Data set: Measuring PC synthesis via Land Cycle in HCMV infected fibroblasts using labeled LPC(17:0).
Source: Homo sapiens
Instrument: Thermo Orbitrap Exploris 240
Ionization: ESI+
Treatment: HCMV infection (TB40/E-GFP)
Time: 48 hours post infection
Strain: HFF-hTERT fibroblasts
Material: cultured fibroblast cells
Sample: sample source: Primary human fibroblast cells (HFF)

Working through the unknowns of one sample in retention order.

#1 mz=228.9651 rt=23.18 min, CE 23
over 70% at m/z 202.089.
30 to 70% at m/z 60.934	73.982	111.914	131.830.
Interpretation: Likely inorganic or metal-containing ion. (p = 0.65)

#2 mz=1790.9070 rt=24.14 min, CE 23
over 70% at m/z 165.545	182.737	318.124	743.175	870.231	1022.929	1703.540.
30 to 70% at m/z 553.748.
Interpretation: Tentative composition C86H137N13NaO20S3+. This ion alone may not settle the call. Some main peaks are unassigned, so the spectrum may be mixed.

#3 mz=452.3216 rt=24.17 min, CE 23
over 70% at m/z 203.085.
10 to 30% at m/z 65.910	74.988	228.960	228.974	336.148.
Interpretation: Formula candidates: C22H46NO8+ (score 0.09, explains 30%).

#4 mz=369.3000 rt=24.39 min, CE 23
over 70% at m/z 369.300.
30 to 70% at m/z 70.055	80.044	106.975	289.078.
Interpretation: Tentative composition C22H41O4+. Some main peaks are unassigned, so the spectrum may be mixed.

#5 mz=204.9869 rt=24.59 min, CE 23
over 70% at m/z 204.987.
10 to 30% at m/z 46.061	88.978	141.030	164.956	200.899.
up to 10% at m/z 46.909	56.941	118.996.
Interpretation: Likely inorganic or metal-containing ion. (p = 0.65) The spectrum may be mixed.

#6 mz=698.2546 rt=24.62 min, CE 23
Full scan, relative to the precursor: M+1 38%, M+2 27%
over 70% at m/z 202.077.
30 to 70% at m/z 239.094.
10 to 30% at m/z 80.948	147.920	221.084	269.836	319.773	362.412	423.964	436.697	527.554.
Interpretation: Formula candidates: C38H43ClFKN3O4+ (score 0.15, explains 52%).

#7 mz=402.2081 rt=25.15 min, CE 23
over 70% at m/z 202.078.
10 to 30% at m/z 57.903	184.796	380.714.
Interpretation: Tentative composition C24H25FN5+. (p = 0.51).
Chance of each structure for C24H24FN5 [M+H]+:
- CCc1nc2ccccc2n1C1CCN(c2ccc(-c3ccc(F)cc3)nn2)CC1 (10%)
- not listed (90%)
Fragment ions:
- 202.078 = C11H9FN3+

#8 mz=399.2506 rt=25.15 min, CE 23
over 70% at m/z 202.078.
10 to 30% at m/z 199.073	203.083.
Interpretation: Likely Tri(butoxyethyl)phosphate, CCCCOCCOP(=O)(OCCOCCCC)OCCOCCCC (C18H39O7P, [M+H]+). The spectrum may be mixed.

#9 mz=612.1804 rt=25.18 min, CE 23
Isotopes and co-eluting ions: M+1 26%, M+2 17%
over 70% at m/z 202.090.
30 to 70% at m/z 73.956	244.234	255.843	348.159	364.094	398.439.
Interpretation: C28H33F3N3O5S2+; most likely C28H32F3N3O5S2 as [M+H]+. No structure assigned. (p = 0.74).
Chance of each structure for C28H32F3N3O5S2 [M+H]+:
- CC(C)N1CC(CO)C(CN(C)Cc2ccc(C(F)(F)F)cc2)Oc2ccc(NS(=O)(=O)c3cccs3)cc2C1=O (in silico) (12%)
- CC1CN(C(C)CO)C(=O)c2cc(NS(=O)(=O)c3cccs3)ccc2OC1CN(C)Cc1ccc(C(F)(F)F)cc1 (4%)
- not listed (84%)
Fragment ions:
- 202.090 = C9H16NO2S+

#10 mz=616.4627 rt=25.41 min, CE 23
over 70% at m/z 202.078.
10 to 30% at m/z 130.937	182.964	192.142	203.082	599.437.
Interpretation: Mass differences fit NH3 to 599.437. Formula candidates: C33H67N3O3PS+ (score 0.12, explains 87%).

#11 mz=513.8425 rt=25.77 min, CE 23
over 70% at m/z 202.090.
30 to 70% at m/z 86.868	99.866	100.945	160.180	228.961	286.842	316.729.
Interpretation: Likely inorganic or metal-containing ion. (p = 0.65)

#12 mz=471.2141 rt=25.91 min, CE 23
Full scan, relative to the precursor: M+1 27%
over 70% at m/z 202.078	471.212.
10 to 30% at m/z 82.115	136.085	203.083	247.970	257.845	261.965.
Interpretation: Unknown.

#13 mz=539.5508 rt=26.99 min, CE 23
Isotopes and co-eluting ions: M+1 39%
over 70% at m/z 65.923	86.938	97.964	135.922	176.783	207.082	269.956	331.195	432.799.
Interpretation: Likely inorganic or metal-containing ion. (p = 0.65)

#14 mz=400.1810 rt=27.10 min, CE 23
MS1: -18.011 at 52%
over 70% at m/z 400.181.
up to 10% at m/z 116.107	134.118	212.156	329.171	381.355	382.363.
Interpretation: Unknown.

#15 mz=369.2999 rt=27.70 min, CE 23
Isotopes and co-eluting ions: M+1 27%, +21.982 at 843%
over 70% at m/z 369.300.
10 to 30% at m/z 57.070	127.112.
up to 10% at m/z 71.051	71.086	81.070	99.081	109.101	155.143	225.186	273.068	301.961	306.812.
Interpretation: Tentative composition C22H41O4+.
Fragment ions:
- 369.300 = C22H41O4+ precursor
- 225.186 = C14H25O2+
- 155.143 = C10H19O+
- 127.112 = C8H15O+
- 109.101 = C8H13+
- 99.081 = C6H11O+
- 81.070 = C6H9+
- 71.086 = C5H11+
- 57.070 = C4H9+

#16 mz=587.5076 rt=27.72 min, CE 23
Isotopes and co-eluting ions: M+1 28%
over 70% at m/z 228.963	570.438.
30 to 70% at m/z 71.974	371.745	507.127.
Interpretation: Likely inorganic or metal-containing ion. (p = 0.65)

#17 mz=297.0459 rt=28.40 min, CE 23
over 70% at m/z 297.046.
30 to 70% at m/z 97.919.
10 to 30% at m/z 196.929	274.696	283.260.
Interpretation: Likely inorganic or metal-containing ion. (p = 0.65) The spectrum may be mixed.

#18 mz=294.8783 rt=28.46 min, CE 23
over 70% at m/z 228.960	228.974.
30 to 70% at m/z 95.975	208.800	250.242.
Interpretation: Likely inorganic or metal-containing ion. (p = 0.65) The spectrum may be mixed.

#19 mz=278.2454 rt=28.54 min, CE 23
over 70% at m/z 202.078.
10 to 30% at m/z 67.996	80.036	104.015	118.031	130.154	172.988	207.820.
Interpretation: Tentative composition C16H33NNaO+. This ion alone may not settle the call. Some main peaks are unassigned, so the spectrum may be mixed. The spectrum may be mixed.

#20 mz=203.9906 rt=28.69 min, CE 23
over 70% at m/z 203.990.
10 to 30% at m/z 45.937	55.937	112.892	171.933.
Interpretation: Likely inorganic or metal-containing ion. (p = 0.65)

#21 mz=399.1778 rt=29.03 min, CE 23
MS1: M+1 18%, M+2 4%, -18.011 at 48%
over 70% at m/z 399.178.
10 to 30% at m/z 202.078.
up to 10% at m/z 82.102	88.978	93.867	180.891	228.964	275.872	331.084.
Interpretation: Formula candidates: C16H32O9P+ (score 0.21, explains 38%).

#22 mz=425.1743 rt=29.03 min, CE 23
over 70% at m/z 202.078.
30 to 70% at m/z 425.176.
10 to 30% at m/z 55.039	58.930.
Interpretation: Tentative composition C28H25O4+. (p = 0.51) The spectrum may be mixed.
Chance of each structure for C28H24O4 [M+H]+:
- COC(OC)(C(=O)c1ccccc1)C1C=CC(c2ccccc2)=C(c2ccccc2)C1=O (15%)
- not listed (85%)
Fragment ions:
- 425.176 = C28H25O4+ precursor
- 202.078 = C16H10+•

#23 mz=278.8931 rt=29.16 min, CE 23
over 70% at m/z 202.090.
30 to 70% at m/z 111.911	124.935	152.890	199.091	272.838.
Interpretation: Likely inorganic or metal-containing ion. (p = 0.65) The spectrum may be mixed.

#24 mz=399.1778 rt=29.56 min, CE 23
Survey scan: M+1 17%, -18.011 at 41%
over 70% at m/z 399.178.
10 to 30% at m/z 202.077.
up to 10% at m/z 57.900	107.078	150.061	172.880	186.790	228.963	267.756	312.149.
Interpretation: Formula candidates: C16H32O9P+ (score 0.18, explains 33%).

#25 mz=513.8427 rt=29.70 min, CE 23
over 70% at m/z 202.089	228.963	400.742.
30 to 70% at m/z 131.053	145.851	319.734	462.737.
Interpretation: Likely inorganic or metal-containing ion. (p = 0.65)

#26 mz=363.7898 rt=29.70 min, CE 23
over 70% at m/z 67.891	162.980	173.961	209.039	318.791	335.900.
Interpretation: Likely inorganic or metal-containing ion. (p = 0.65)

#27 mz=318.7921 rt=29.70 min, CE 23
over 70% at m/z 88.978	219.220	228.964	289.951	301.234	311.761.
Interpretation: Likely inorganic or metal-containing ion. (p = 0.65)

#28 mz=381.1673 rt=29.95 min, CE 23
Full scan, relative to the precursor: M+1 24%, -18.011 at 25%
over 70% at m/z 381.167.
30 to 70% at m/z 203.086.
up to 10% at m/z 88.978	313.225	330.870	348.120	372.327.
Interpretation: Formula candidates: C16H30O8P+ (score 0.23, explains 48%).
